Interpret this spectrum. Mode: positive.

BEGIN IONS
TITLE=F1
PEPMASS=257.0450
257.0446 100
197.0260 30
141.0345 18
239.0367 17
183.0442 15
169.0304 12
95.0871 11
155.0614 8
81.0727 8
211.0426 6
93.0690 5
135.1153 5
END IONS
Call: Precursor loses C2H2O3 to 183.0442. Best ion formula, uncertain: C14H9O5+. Observed at 310 s.

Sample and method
Source given for the study: food metagenome
Acquired on: maXis
Preparation in this study: Standard ethanol extraction; C18 reversed-phase UHPLC; Bruker maXis Impact QTOF, positive polarity LC-MS/MS.
This injection: material: dried oregano; method: C18 RP-UHPLC, positive mode, maXis Impact; extract: ethanol
Project: GFOP - Food - Plate20 fruit/veg
